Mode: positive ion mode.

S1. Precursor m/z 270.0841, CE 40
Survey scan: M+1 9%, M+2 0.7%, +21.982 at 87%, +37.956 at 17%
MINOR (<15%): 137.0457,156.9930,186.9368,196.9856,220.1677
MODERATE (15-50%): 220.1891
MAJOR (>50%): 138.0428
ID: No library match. Formula: undetermined. Mass differences fit C5H8O4 to 138.0428. tR 7.5 min.

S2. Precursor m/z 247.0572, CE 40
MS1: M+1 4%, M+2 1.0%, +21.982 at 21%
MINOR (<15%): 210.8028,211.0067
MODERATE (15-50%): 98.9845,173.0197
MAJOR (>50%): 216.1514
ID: Ion C6H16O8P+, likely [M+H]+ of C6H15O8P; structure open. Much of the strong signal is not assigned to this ion. tR 9.8 min.

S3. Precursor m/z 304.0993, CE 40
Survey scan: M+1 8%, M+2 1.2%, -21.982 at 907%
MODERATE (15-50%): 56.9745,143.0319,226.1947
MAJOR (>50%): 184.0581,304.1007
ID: Best ion formula, uncertain: C10H19NNaO8+. Estimated probability 0.90. tR 10.1 min.
Peaks: 304.1007 = C10H19NNaO8+ (precursor) | 184.0581 = C6H11NNaO4+ (loss of C4H8O4) | 143.0319 = C4H8NaO4+ (loss of C6H11NO4)

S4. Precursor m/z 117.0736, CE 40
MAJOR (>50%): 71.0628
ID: Composition C5H10NO2+; not identified further. The selected precursor is its M+1 isotope peak. The spectrum may be mixed. tR 9.0 min.

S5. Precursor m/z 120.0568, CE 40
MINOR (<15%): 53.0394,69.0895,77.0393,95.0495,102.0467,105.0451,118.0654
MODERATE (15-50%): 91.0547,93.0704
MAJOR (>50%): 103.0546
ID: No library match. Formula: undetermined. The spectrum may be mixed. tR 6.9 min.

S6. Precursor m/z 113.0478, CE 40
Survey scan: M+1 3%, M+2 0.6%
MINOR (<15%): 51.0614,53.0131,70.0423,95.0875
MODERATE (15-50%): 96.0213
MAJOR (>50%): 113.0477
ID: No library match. Formula: undetermined. Mass differences fit NH3 to 96.0213, HNCO to 70.0423. tR 8.4 min.

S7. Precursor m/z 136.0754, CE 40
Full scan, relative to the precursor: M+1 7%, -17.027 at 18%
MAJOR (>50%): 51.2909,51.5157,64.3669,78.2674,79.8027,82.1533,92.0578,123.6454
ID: Best ion formula, uncertain: C8H10NO+. May be an in-source fragment. Much of the strong signal is not assigned to this ion. tR 9.4 min.

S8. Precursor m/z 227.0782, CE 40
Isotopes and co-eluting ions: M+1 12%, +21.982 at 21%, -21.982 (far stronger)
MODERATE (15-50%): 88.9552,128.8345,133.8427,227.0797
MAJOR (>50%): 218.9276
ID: Composition C11H12N2NaO2+; not identified further. Another ion of the same compound would help confirm this. Much of the strong signal is not assigned to this ion. tR 8.1 min.

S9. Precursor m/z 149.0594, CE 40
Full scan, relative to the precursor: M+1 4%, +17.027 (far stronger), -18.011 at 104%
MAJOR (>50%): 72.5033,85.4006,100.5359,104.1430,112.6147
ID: Best ion formula, uncertain: C9H9O2+. Another ion of the same compound would help confirm this. Much of the strong signal is not assigned to this ion. tR 6.8 min.

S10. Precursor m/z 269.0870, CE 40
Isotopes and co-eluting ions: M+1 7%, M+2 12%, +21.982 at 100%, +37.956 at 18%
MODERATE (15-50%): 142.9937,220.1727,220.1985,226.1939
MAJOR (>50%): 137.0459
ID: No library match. Formula: undetermined. Mass differences fit C5H8O4 to 137.0459. tR 7.5 min.

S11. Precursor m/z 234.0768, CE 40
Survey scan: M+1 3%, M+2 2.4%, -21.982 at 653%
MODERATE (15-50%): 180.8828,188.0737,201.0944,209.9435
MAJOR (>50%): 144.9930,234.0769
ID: Best ion formula, uncertain: C7H17NNaO4S+. tR 8.4 min.

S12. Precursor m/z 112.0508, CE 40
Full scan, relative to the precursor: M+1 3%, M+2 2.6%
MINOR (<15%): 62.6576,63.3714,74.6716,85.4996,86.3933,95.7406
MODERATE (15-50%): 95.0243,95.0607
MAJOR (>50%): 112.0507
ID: Composition C4H6N3O+; not identified further. tR 8.4 min.

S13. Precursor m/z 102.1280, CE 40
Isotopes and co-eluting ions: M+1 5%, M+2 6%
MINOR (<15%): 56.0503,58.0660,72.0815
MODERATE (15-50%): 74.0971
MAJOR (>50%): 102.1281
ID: Likely Triethylamine, CCN(CC)CC (C6H15N, [M+H]+). Class: Organonitrogen compounds. Estimated probability 0.77. tR 10.6 min.
Chance of each structure for C6H15N [M+H]+: Triethylamine, CCN(CC)CC: 0.77 | other: 0.23
Peaks: 102.1281 = C6H16N+ (precursor) | 74.0971 = C4H12N+ (loss of C2H4) | 72.0815 = C4H10N+ (loss of C2H6) | 58.0660 = C3H8N+ (loss of C3H8)

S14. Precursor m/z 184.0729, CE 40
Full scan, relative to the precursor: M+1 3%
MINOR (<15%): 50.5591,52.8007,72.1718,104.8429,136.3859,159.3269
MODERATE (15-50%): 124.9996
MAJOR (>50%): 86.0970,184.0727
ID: Composition C5H15NO4P+; not identified further. Estimated probability 0.95. tR 10.5 min.
Peaks: 184.0727 = C5H15NO4P+ (precursor) | 124.9996 = C2H6O4P+ (loss of C3H9N) | 86.0970 = C5H12N+ (loss of H3PO4)

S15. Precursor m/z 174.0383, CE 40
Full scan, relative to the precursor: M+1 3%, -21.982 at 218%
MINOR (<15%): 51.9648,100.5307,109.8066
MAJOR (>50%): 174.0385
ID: Composition C5H5N5NaO+; not identified further. Another ion of the same compound would help confirm this. tR 8.5 min.

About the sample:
Instrument: Thermo Q Exactive Orbitrap
Study design: Cell culture medium (DMEM with 10% fetal bovine serum) was treated with or without hydrogen peroxide to find catabolic products of tryptophan. The metabolomes of treated and untreated medium were compared by untargeted LC-MS.
Treatment: untreated
Material: DMEM with 10% fetal bovine serum
Run type: medium control
Sample: chromatography: HILIC; SeQuant ZIC-pHILIC 5um polymer, 150x2.1mm; group: NT
Title: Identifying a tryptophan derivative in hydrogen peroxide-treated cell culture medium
